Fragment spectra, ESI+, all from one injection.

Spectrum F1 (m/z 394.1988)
# INTENSE [>30%]
72.081 [C4H10N+]	86.096 [C5H12N+]	128.107 [C7H14NO+]	136.076 [C8H10NO+]	249.160 [C14H21N2O2+]
# MODERATE [10-30%]
70.065 [C4H8N+]	120.081 [C8H10N+]	129.102 [C6H13N2O+]	129.110	166.086 [C9H12NO2+]	201.124 [C9H17N2O3+]	229.118 [C10H17N2O4+]	231.170 [C11H23N2O3+]	273.181 [C13H25N2O4+]
# FAINT [<10%]
84.045 [C4H6NO+]	84.081 [C5H10N+]	87.100	102.055 [C4H8NO2+]	104.053	116.071 [C5H10NO2+]	118.086 [C5H12NO2+]	137.079	172.116	203.118 [C12H15N2O+]	217.137	250.163	274.184	277.118 [C14H17N2O4+]	277.155 [C15H21N2O3+]	281.113 [C13H17N2O5+]	309.181 [C16H25N2O4+ (loss of C3H3NO2)]
ID: Tentatively Glu-Val-Phe, CC(C)C(NC(=O)C(N)CCC(=O)O)C(=O)NC(Cc1ccccc1)C(=O)O or a related isomer (C19H27N3O6, [M+H]+). Retention time: 2.5 min.

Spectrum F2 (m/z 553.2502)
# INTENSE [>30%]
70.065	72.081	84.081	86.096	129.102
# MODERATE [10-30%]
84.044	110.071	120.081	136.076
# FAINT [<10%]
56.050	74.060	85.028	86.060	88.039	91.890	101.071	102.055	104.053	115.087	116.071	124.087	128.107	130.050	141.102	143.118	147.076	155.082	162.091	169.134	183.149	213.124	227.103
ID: By mass alone: 169.134 C9H17N2O+, 147.076 C5H11N2O3+, 136.076 C8H10NO+, 130.050 C5H8NO3+, 129.102 C6H13N2O+, 128.107 C7H14NO+, 120.081 C8H10N+, 116.071 C5H10NO2+, 110.071 C5H8N3+, 102.055 C4H8NO2+, 101.071 C4H9N2O+, 86.096 C5H12N+, 86.060 C4H8NO+, 85.028 C4H5O2+, 84.081 C5H10N+, 84.044 C4H6NO+, 74.060 C3H8NO+, 72.081 C4H10N+, 70.065 C4H8N+, 56.050 C3H6N+. Commonly read as 120.081 (phenylalanine immonium), 110.071 (histidine immonium), 86.096 (leucine or isoleucine immonium), though other structures fit. Formula candidates: C25H37N4O10+ 0.30. Retention time: 2.5 min.

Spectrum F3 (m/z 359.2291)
# INTENSE [>30%]
86.096 [C5H12N+]
# MODERATE [10-30%]
200.140 [C9H18N3O2+]	228.134 [C10H18N3O3+]	246.145 [C10H20N3O4+]
# FAINT [<10%]
69.070 [C5H9+]	70.065 [C4H8N+]	87.055 [C3H7N2O+]	87.100	132.102 [C6H14NO2+]	141.103 [C7H13N2O+]	166.086 [C9H12NO2+]	183.113 [C9H15N2O2+]	187.108 [C8H15N2O3+]	201.124 [C9H17N2O3+]	211.108 [C10H15N2O3+]	212.092 [C10H14NO4+]	229.118 [C10H17N2O4+]
ID: Tentatively Leu-Asn-Ile, CCC(C)C(NC(=O)C(CC(N)=O)NC(=O)C(N)CC(C)C)C(=O)O or a related isomer (C16H30N4O5, [M+H]+). Retention time: 2.5 min.
Possible structures for C16H30N4O5 [M+H]+ (probability): Leu-Asn-Ile, CCC(C)C(NC(=O)C(CC(N)=O)NC(=O)C(N)CC(C)C)C(=O)O 0.17 | Ile-Asn-Ile, CCC(C)C(N)C(=O)NC(CC(N)=O)C(=O)NC(C(=O)O)C(C)CC 0.12 | Ile-Asn-Leu, CCC(C)C(N)C(=O)NC(CC(N)=O)C(=O)NC(CC(C)C)C(=O)O 0.07 | Leu-Asn-Leu, CC(C)CC(N)C(=O)NC(CC(N)=O)C(=O)NC(CC(C)C)C(=O)O 0.06 | other 0.58

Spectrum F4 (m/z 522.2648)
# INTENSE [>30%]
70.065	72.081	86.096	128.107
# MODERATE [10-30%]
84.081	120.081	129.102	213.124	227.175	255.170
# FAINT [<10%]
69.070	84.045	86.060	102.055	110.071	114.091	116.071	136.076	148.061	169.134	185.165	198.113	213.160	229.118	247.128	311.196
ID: By mass alone: 148.061 C5H10NO4+, 136.076 C8H10NO+, 129.102 C6H13N2O+, 128.107 C7H14NO+, 120.081 C8H10N+, 116.071 C5H10NO2+, 114.091 C6H12NO+, 110.071 C5H8N3+, 86.096 C5H12N+, 86.060 C4H8NO+, 84.081 C5H10N+, 84.045 C4H6NO+, 72.081 C4H10N+, 70.065 C4H8N+. Commonly read as 120.081 (phenylalanine immonium), 86.096 (leucine or isoleucine immonium), 84.081 (lysine or pipecolate immonium), though other structures fit. Formula candidates: C22H40N3O11+ 0.11. Retention time: 2.5 min.

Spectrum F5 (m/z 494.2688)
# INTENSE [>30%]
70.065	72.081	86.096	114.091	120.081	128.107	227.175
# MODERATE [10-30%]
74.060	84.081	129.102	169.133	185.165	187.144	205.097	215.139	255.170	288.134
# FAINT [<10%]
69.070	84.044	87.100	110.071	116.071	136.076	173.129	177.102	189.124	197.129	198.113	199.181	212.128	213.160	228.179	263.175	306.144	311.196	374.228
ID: By mass alone: 173.129 C8H17N2O2+, 169.133 C9H17N2O+, 136.076 C8H10NO+, 129.102 C6H13N2O+, 128.107 C7H14NO+, 120.081 C8H10N+, 116.071 C5H10NO2+, 114.091 C6H12NO+, 110.071 C5H8N3+, 86.096 C5H12N+, 84.081 C5H10N+, 84.044 C4H6NO+, 74.060 C3H8NO+, 72.081 C4H10N+, 70.065 C4H8N+. Commonly read as 120.081 (phenylalanine immonium), 86.096 (leucine or isoleucine immonium), 70.065 (proline immonium), though other structures fit. Formula candidates: C25H40N3O5S+ 0.14. Retention time: 2.4 min.

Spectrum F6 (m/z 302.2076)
# INTENSE [>30%]
86.096 [C5H12N+]	143.118 [C7H15N2O+]
# MODERATE [10-30%]
75.055 [C2H7N2O+]	132.102 [C6H14NO2+]	171.113 [C8H15N2O2+]
# FAINT [<10%]
87.100	144.121	189.124 [C8H17N2O3+]
ID: Tentatively Gly-Leu-Ile, CCC(C)C(NC(=O)C(CC(C)C)NC(=O)CN)C(=O)O or a related isomer (C14H27N3O4, [M+H]+). Retention time: 2.5 min.
Possible structures for C14H27N3O4 [M+H]+ (probability): Gly-Ile-Ile, CCC(C)C(NC(=O)C(NC(=O)CN)C(C)CC)C(=O)O 0.17 | Gly-Leu-Ile, CCC(C)C(NC(=O)C(CC(C)C)NC(=O)CN)C(=O)O 0.05 | Gly-Ile-Leu, CCC(C)C(NC(=O)CN)C(=O)NC(CC(C)C)C(=O)O 0.04 | other 0.74

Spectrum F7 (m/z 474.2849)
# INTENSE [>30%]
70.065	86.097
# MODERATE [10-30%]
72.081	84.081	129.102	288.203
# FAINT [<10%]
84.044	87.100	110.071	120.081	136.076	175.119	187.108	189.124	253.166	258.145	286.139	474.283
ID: By mass alone: 136.076 C8H10NO+, 129.102 C6H13N2O+, 120.081 C8H10N+, 110.071 C5H8N3+, 86.097 C5H12N+, 84.081 C5H10N+, 72.081 C4H10N+, 70.065 C4H8N+. Commonly read as 86.097 (leucine or isoleucine immonium), 70.065 (proline immonium), though other structures fit. Retention time: 2.5 min.

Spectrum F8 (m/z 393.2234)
# INTENSE [>30%]
86.096 [C5H12N+]	128.107 [C7H14NO+]	273.181 [C13H25N2O4+]
# MODERATE [10-30%]
70.065 [C4H8N+]	72.081 [C4H10N+]	120.081 [C8H10N+]	136.076 [C8H10NO+]	231.170 [C11H23N2O3+]	309.181 [C16H25N2O4+ (loss of CH8O4)]
# FAINT [<10%]
129.110	166.086 [C9H12NO2+]	227.175 [C12H23N2O2+]	235.144	274.184	282.142
ID: Likely formula C17H32N2O8 ([M+H]+, ion C17H33N2O8+). A better scan would help confirm this. Retention time: 2.5 min.

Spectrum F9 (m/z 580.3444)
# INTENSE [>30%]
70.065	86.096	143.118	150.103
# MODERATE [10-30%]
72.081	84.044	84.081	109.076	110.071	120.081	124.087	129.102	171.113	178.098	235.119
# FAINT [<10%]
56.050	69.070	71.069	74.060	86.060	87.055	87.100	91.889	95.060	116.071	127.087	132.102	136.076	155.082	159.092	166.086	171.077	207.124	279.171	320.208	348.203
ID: By mass alone: 171.113 C8H15N2O2+, 150.103 C8H12N3+, 143.118 C7H15N2O+, 136.076 C8H10NO+, 132.102 C6H14NO2+, 129.102 C6H13N2O+, 124.087 C6H10N3+, 120.081 C8H10N+, 116.071 C5H10NO2+, 110.071 C5H8N3+, 109.076 C6H9N2+, 95.060 C5H7N2+, 86.096 C5H12N+, 86.060 C4H8NO+, 84.081 C5H10N+, 84.044 C4H6NO+, 72.081 C4H10N+, 70.065 C4H8N+, 69.070 C5H9+. Commonly read as 120.081 (phenylalanine immonium), 110.071 (histidine immonium), 86.096 (leucine or isoleucine immonium), though other structures fit. Retention time: 2.5 min.

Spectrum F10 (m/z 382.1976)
# INTENSE [>30%]
86.096 [C5H12N+]	136.076 [C8H10NO+]	223.108 [C11H15N2O3+]
# MODERATE [10-30%]
70.065 [C4H8N+]	84.081 [C5H10N+]	120.081 [C8H10N+]	132.102 [C6H14NO2+]	178.086 [C10H12NO2+]	219.134 [C9H19N2O4+]	251.103 [C12H15N2O4+]
# FAINT [<10%]
60.045 [C2H6NO+]	72.081 [C4H10N+]	110.071 [C5H8N3+]	119.049 [C8H7O+]	129.102 [C6H13N2O+]	137.079	173.129 [C8H17N2O2+]
ID: Tentatively Tyr-Ser-Leu, CC(C)CC(NC(=O)C(CO)NC(=O)C(N)Cc1ccc(O)cc1)C(=O)O or a related isomer (C18H27N3O6, [M+H]+). Retention time: 2.5 min.
Possible structures for C18H27N3O6 [M+H]+ (probability): Tyr-Ser-Ile, CCC(C)C(NC(=O)C(CO)NC(=O)C(N)Cc1ccc(O)cc1)C(=O)O 0.21 | Tyr-Ser-Leu, CC(C)CC(NC(=O)C(CO)NC(=O)C(N)Cc1ccc(O)cc1)C(=O)O 0.16 | other 0.63

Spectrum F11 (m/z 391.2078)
# INTENSE [>30%]
70.065 [C4H8N+]	72.081 [C4H10N+]	86.096 [C5H12N+]	112.076 [C6H10NO+]	149.023 [C8H5O3+]	271.165 [C13H23N2O4+]
# MODERATE [10-30%]
84.081 [C5H10N+]	104.053	116.071 [C5H10NO2+]	120.081 [C8H10N+]	128.107 [C7H14NO+]	129.102 [C6H13N2O+]	136.076 [C8H10NO+]	166.086 [C9H12NO2+]	229.155 [C11H21N2O3+]	233.129	261.123 [C14H17N2O3+]	355.186 [C17H27N2O6+ (loss of 2 H2O)]
# FAINT [<10%]
56.050 [C3H6N+]	57.070 [C4H9+]	71.086 [C5H11+]	81.034 [C5H5O+]	84.044 [C4H6NO+]	87.100	110.071	113.079	150.027	150.059	167.034 [C8H7O4+]	188.075	232.118 [C10H18NO5+]	233.095	261.091	272.169	273.181 [C13H25N2O4+]	295.165 [C15H23N2O4+ (loss of C2H8O4)]
ID: Likely formula C17H30N2O8 ([M+H]+, ion C17H31N2O8+). Likely class: Carboxylic acids and derivatives. Retention time: 2.5 min.

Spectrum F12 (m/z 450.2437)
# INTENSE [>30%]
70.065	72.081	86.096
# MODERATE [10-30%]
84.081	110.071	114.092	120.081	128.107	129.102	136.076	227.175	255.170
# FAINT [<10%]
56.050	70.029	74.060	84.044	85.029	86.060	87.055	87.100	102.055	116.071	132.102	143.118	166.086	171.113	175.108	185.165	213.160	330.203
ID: By mass alone: 171.113 C8H15N2O2+, 143.118 C7H15N2O+, 136.076 C8H10NO+, 129.102 C6H13N2O+, 128.107 C7H14NO+, 120.081 C8H10N+, 116.071 C5H10NO2+, 114.092 C6H12NO+, 110.071 C5H8N3+, 87.055 C3H7N2O+, 86.096 C5H12N+, 86.060 C4H8NO+, 85.029 C4H5O2+, 84.081 C5H10N+, 84.044 C4H6NO+, 74.060 C3H8NO+, 72.081 C4H10N+, 70.065 C4H8N+. Commonly read as 120.081 (phenylalanine immonium), 86.096 (leucine or isoleucine immonium), 84.081 (lysine or pipecolate immonium), though other structures fit. Retention time: 2.5 min.

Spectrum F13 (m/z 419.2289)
# INTENSE [>30%]
70.065 [C4H8N+]	72.081 [C4H10N+]	86.096 [C5H12N+]	141.103 [C7H13N2O+]
# MODERATE [10-30%]
84.045 [C4H6NO+]	84.081 [C5H10N+]	110.071 [C5H8N3+]	120.081 [C8H10N+]	129.103 [C6H13N2O+]	159.092 [C10H11N2+]
# FAINT [<10%]
60.045 [C2H6NO+]	69.070 [C5H9+]	74.060 [C3H8NO+]	87.100	116.071 [C5H10NO2+]	130.065 [C9H8N+]	132.081 [C9H10N+]	132.102 [C6H14NO2+]	136.076 [C8H10NO+]	155.118 [C8H15N2O+]	272.175 [C16H22N3O+]	289.118 [C15H17N2O4+]	300.171 [C17H22N3O2+]
ID: Ion formula probably C21H31N4O5+. Retention time: 2.5 min.

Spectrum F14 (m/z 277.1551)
# INTENSE [>30%]
86.096 [C5H12N+]	120.081 [C8H10N+]	136.076 [C8H10NO+]
# MODERATE [10-30%]
107.049 [C7H7O+]	277.155 [C15H21N2O3+ precursor]
# FAINT [<10%]
70.065 [C4H8N+]	72.081 [C4H10N+]	84.081 [C5H10N+]	129.103 [C6H13N2O+]	171.113 [C8H15N2O2+]	204.139 [C13H18NO+ (loss of C2H3NO2)]	249.160 [C14H21N2O2+ (loss of CO)]
ID: [M+H]+ of C15H20N2O3; probably Cyclo(Tyr-Leu), CC(C)CC1NC(=O)C(Cc2ccc(O)cc2)NC1=O or a near isomer. Retention time: 2.4 min.
Possible structures for C15H20N2O3 [M+H]+ (probability): Cyclo(Tyr-Leu), CC(C)CC1NC(=O)C(Cc2ccc(O)cc2)NC1=O 0.43 | CCC(C)C1NC(=O)C(Cc2ccc(O)cc2)NC1=O 0.07 | other 0.50

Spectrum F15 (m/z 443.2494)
# INTENSE [>30%]
86.096 [C5H12N+]
# MODERATE [10-30%]
70.065 [C4H8N+]	72.081 [C4H10N+]
# FAINT [<10%]
84.081 [C5H10N+]	87.100	120.066 [C4H10NO3+]	129.102 [C6H13N2O+]	183.113 [C9H15N2O2+]	233.149 [C10H21N2O4+]
ID: Ion formula probably C20H35N4O7+. This ion alone may not settle the call. Retention time: 2.5 min.

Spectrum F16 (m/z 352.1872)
# INTENSE [>30%]
72.081 [C4H10N+]	136.076 [C8H10NO+]	159.113 [C7H15N2O2+]	166.086 [C9H12NO2+]	187.108 [C8H15N2O3+]
# MODERATE [10-30%]
70.065 [C4H8N+]	86.096 [C5H12N+]	120.081 [C8H10N+]	239.136	253.118 [C12H17N2O4+ (loss of C5H9NO)]
# FAINT [<10%]
60.045 [C2H6NO+]	84.081 [C5H10N+]	87.055 [C3H7N2O+]	114.092 [C6H12NO+]	129.102 [C6H13N2O+]	132.102 [C6H14NO2+]	154.084	160.116	167.089	193.098 [C10H13N2O2+]	207.113 [C11H15N2O2+]	221.092 [C11H13N2O3+]	253.152
ID: Tentatively Val-Ser-Phe, CC(C)C(N)C(=O)NC(CO)C(=O)NC(Cc1ccccc1)C(=O)O or a related isomer (C17H25N3O5, [M+H]+). Likely class: Polypeptides. Retention time: 2.4 min.
Possible structures for C17H25N3O5 [M+H]+ (probability): Val-Ser-Phe, CC(C)C(N)C(=O)NC(CO)C(=O)NC(Cc1ccccc1)C(=O)O 0.70 | Ser-Val-Phe, CC(C)C(NC(=O)C(N)CO)C(=O)NC(Cc1ccccc1)C(=O)O 0.04 | other 0.26

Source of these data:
Organism or sample type: Prevotella buccae
Mass spectrometer: Q Exactive
Study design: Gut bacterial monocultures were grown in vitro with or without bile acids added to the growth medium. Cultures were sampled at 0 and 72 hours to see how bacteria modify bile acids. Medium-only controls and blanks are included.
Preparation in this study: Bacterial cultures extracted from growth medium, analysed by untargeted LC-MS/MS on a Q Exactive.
This injection: treatment: bile acids added; time: 72 h; strain: G000184945 | Segatella buccae A021; material: bacterial culture
Title: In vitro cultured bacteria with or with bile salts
